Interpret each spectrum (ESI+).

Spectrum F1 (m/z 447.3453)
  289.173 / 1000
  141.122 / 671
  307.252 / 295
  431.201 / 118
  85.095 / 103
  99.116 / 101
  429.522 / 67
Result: Ion formula probably C28H47O4+. Some main peaks are unassigned, so the spectrum may be mixed. Retention 60.2 min.

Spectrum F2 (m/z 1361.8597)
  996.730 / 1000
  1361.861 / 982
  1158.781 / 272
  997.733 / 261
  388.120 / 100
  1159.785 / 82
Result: C68H126N2NaO23+; most likely C68H126N2O23 as [M+Na]+. No structure assigned. Retention 61.4 min.
Fragment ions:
  1158.781 C60H113NNaO18+
  1361.861 C68H126N2NaO23+ precursor
Possible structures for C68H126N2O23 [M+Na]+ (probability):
  Gb4Cer d18:1/24:0, CCCCCCCCCCCCCC=CC(O)C(COC1OC(CO)C(OC2OC(CO)C(OC3OC(CO)C(O)C(OC4OC(CO)C(O)C(O)C4NC(C)=O)C3O)C(O)C2O)C(O)C1O)NC(=O)CCCCCCCCCCCCCCCCCCCCCCC (0.12)
  something else (0.88)

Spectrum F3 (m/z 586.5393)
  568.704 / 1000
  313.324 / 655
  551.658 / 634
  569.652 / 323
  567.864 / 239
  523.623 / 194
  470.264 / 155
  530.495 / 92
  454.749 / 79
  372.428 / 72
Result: Ion formula probably C35H72NO5+. Some main peaks are unassigned, so the spectrum may be mixed. Retention 61.6 min.

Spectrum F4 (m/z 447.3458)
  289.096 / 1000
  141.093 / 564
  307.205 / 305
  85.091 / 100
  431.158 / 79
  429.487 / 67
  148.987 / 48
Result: C28H47O4+; most likely C28H46O4 as [M+H]+. No structure assigned. Some main peaks are unassigned, so the spectrum may be mixed. Retention 61.3 min.

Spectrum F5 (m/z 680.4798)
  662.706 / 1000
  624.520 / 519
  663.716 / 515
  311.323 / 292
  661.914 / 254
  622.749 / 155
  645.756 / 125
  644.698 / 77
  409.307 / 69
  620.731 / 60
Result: Ion formula probably C42H67NO4P+. This ion alone may not settle the call. Retention 61.6 min.

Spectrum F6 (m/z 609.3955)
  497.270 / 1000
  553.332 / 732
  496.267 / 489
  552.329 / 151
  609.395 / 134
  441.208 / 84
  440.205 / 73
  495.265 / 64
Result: Ion formula probably C38H56O4P+. The selected precursor is its M+2 isotope peak. Retention 59.7 min.

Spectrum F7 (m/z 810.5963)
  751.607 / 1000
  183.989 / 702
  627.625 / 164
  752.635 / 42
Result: Ion formula probably C46H85NO8P+. Retention 59.9 min.

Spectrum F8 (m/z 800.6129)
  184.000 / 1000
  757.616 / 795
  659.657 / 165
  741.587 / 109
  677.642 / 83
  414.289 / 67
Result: Tentatively the lipid PE 40:2 (C45H86NO8P, [M+H]+). A better scan would help confirm this. Retention 59.8 min.
Fragment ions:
  184.000 C3H7NO6P+
  677.642 C44H85O4+ (CH2NO4P lost)

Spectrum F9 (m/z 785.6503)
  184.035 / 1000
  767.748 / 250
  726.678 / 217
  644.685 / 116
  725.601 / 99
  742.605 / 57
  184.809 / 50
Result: Tentatively the lipid SM 40:2;O2 (C45H89N2O6P, [M+H]+). A better scan would help confirm this. Retention 60.2 min.
Fragment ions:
  184.035 C4H11NO5P+
  742.605 C43H85NO6P+ (C2H5N lost)

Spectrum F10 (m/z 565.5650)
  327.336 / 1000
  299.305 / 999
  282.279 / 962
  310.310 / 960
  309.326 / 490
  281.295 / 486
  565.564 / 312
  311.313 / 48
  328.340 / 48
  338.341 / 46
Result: [M+H]+ of C36H72N2O2; a weak lead is N-[2-(hexadecanoylamino)ethyl]octadecanamide, CCCCCCCCCCCCCCCCCC(=O)NCCNC(=O)CCCCCCCCCCCCCCC or something close to it. Class: Fatty Acyls. Retention 61.0 min.
Fragment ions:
  281.295 C18H37N2+
  282.279 C18H36NO+
  299.305 C18H39N2O+
  309.326 C20H41N2+
  310.310 C20H40NO+
  327.336 C20H43N2O+
  338.341 C22H44NO+
  565.564 C36H73N2O2+ precursor
Possible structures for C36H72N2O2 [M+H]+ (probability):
  N-[2-(hexadecanoylamino)ethyl]octadecanamide, CCCCCCCCCCCCCCCCCC(=O)NCCNC(=O)CCCCCCCCCCCCCCC (0.42)
  something else (0.58)

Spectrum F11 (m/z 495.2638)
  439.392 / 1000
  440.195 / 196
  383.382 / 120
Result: The ion is C30H40O4P+. A better scan would help confirm this. Some main peaks are unassigned, so the spectrum may be mixed. Retention 59.7 min.

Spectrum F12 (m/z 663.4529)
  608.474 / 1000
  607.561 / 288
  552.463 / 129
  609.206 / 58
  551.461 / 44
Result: The ion is C42H64O4P+. A better scan would help confirm this. Retention 61.6 min.

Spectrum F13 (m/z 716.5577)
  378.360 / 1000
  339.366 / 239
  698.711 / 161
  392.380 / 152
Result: The ion is C40H79NO7P+. A better scan would help confirm this. Some main peaks are unassigned, so the spectrum may be mixed. Retention 60.4 min.

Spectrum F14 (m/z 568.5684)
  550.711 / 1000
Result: Reads as inorganic or metal-containing ion. A better scan would help confirm this. Retention 60.8 min.

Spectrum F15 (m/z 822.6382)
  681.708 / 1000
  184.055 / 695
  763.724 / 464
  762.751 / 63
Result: Ion formula probably C48H89NO7P+. A better scan would help confirm this. Some main peaks are unassigned, so the spectrum may be mixed. Retention 61.2 min.

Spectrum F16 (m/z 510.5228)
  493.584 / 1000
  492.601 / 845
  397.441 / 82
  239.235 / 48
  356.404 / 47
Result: Ion formula probably C33H68NO2+. A better scan would help confirm this. Retention 60.5 min.

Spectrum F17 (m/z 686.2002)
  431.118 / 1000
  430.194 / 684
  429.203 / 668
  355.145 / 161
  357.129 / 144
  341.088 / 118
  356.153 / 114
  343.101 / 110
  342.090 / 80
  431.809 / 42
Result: Reads as siloxane background ion. A better scan would help confirm this. Retention 61.5 min.

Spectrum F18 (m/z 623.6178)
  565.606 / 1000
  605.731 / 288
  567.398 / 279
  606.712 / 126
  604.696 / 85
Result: Reads as inorganic or metal-containing ion. A better scan would help confirm this. Retention 61.1 min.

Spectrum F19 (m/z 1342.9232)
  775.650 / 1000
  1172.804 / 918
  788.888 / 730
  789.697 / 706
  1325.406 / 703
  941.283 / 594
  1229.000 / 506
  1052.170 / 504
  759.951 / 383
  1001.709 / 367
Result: The ion is C84H130NO8P2+. This ion alone may not settle the call. Some main peaks are unassigned, so the spectrum may be mixed. Retention 60.6 min.

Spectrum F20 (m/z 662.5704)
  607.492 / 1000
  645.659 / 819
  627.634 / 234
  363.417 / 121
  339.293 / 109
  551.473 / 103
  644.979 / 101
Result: Ion formula probably C41H76NO5+. A better scan would help confirm this. Some main peaks are unassigned, so the spectrum may be mixed. Retention 61.5 min.

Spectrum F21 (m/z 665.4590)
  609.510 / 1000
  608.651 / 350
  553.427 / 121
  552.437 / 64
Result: The ion is C42H64O4P+. The selected precursor is its M+2 isotope peak. Retention 60.6 min.

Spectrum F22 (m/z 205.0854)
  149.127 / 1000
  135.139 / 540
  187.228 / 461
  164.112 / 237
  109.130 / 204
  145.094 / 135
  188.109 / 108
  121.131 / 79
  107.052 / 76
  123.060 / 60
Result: The ion is C12H13O3+. A better scan would help confirm this. Some main peaks are unassigned, so the spectrum may be mixed. Retention 61.1 min.

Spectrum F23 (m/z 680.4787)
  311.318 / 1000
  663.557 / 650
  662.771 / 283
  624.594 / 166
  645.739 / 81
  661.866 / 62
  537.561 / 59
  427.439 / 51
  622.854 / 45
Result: The ion is C42H67NO4P+. This ion alone may not settle the call. Retention 60.6 min.

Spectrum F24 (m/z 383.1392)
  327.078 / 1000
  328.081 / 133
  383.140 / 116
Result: [M+H]+ of C22H23O4P; a weak lead is (2-tert-butylphenyl) diphenyl phosphate, CC(C)(C)c1ccccc1OP(=O)(Oc1ccccc1)Oc1ccccc1 or something close to it. Retention 59.9 min.
Fragment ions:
  327.078 C18H16O4P+ (C4H8 lost)
  383.140 C22H24O4P+ precursor
Possible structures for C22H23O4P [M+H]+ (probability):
  (2-tert-butylphenyl) diphenyl phosphate, CC(C)(C)c1ccccc1OP(=O)(Oc1ccccc1)Oc1ccccc1 (0.21)
  (4-tert-butylphenyl) diphenyl phosphate, CC(C)(C)c1ccc(OP(=O)(Oc2ccccc2)Oc2ccccc2)cc1 (0.21)
  something else (0.58)

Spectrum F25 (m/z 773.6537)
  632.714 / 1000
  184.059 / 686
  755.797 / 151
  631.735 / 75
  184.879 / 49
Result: Ion formula probably C44H90N2O6P+. A better scan would help confirm this. Some main peaks are unassigned, so the spectrum may be mixed. Retention 61.0 min.

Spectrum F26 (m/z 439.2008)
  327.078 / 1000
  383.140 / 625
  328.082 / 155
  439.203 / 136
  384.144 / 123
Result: C26H32O4P+; most likely C26H31O4P as [M+H]+. No structure assigned. Retention 59.7 min.
Fragment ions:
  327.078 C18H16O4P+ (C8H16 lost)
  383.140 C22H24O4P+ (C4H8 lost)
  439.203 C26H32O4P+ precursor
Possible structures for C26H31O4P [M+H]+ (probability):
  bis(4-tert-butylphenyl) phenyl phosphate, CC(C)(C)c1ccc(OP(=O)(Oc2ccccc2)Oc2ccc(C(C)(C)C)cc2)cc1 (0.30)
  bis(2-tert-butylphenyl) phenyl phosphate, CC(C)(C)c1ccccc1OP(=O)(Oc1ccccc1)Oc1ccccc1C(C)(C)C (0.12)
  (2,4-ditert-butylphenyl) diphenyl phosphate, CC(C)(C)c1ccc(OP(=O)(Oc2ccccc2)Oc2ccccc2)c(C(C)(C)C)c1 (0.03)
  something else (0.55)

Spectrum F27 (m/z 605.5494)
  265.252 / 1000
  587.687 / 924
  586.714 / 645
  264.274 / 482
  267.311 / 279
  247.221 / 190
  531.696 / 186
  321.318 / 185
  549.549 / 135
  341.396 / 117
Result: Ion formula probably C39H73O4+. Retention 60.9 min.

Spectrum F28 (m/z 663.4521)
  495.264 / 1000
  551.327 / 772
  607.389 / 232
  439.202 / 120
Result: Likely Tris(2,4-di-tert-butylphenyl)phosphate, CC(C)(C)c1ccc(OP(=O)(Oc2ccc(C(C)(C)C)cc2C(C)(C)C)Oc2ccc(C(C)(C)C)cc2C(C)(C)C)c(C(C)(C)C)c1 or a close isomer (C42H63O4P, [M+H]+). Class: Organic phosphoric acids and derivatives. Retention 60.5 min.
Fragment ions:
  439.202 C26H32O4P+
  495.264 C30H40O4P+ (C12H24 lost)
  551.327 C34H48O4P+ (C8H16 lost)
  607.389 C38H56O4P+ (C4H8 lost)
Possible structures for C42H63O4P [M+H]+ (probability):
  Tris(2,4-di-tert-butylphenyl)phosphate, CC(C)(C)c1ccc(OP(=O)(Oc2ccc(C(C)(C)C)cc2C(C)(C)C)Oc2ccc(C(C)(C)C)cc2C(C)(C)C)c(C(C)(C)C)c1 (0.40)
  tris(3,5-ditert-butylphenyl) phosphate, CC(C)(C)c1cc(OP(=O)(Oc2cc(C(C)(C)C)cc(C(C)(C)C)c2)Oc2cc(C(C)(C)C)cc(C(C)(C)C)c2)cc(C(C)(C)C)c1 (0.04)
  something else (0.56)

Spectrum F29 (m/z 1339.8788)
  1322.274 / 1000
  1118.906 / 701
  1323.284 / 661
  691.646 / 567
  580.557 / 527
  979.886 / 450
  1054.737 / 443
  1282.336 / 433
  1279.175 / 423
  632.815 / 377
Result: Ion formula probably C68H127N2O23+. This ion alone may not settle the call. Some main peaks are unassigned, so the spectrum may be mixed. Retention 61.3 min.

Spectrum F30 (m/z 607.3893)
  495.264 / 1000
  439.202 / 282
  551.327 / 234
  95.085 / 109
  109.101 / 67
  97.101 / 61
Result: C38H56O4P+; most likely C38H55O4P as [M+H]+. No structure assigned. Retention 60.6 min.
Fragment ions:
  95.085 C7H11+
  97.101 C7H13+
  109.101 C8H13+
  439.202 C26H32O4P+ (C12H24 lost)
  495.264 C30H40O4P+ (C8H16 lost)
  551.327 C34H48O4P+ (C4H8 lost)
Possible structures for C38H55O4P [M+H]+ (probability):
  CC(C)(C)c1ccc(OP(=O)(Oc2ccc(C(C)(C)C)cc2C(C)(C)C)Oc2ccc(C(C)(C)C)cc2C(C)(C)C)cc1 (in silico) (0.15)
  (2-tert-butylphenyl) bis(2,4-ditert-butylphenyl) phosphate, CC(C)(C)c1ccc(OP(=O)(Oc2ccccc2C(C)(C)C)Oc2ccc(C(C)(C)C)cc2C(C)(C)C)c(C(C)(C)C)c1 (0.06)
  something else (0.79)

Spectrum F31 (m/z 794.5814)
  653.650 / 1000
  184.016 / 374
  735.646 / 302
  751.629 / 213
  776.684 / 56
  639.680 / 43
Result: Ion formula probably C44H86KNO6P+. This ion alone may not settle the call. Retention 61.0 min.

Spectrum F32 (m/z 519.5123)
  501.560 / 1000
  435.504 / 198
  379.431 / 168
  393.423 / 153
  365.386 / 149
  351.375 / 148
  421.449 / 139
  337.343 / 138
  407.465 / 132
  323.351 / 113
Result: Ion formula probably C35H67O2+. A better scan would help confirm this. Some main peaks are unassigned, so the spectrum may be mixed. Retention 61.3 min.

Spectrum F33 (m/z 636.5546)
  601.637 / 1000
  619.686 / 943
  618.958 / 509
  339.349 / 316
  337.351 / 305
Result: Reads as inorganic or metal-containing ion. Retention 60.8 min.

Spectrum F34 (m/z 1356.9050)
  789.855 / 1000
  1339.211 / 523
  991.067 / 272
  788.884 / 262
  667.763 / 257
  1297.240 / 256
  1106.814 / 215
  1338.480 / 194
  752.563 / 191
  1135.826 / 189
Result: Ion formula probably C68H130N3O23+. This ion alone may not settle the call. Some main peaks are unassigned, so the spectrum may be mixed. Retention 61.4 min.

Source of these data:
Species: Homo sapiens
Instrument: LTQ Orbitrap Velos
Material: primary lung fibroblasts
Method: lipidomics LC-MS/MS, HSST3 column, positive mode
Treatment: mock infection (control)
Time: 0 h
Data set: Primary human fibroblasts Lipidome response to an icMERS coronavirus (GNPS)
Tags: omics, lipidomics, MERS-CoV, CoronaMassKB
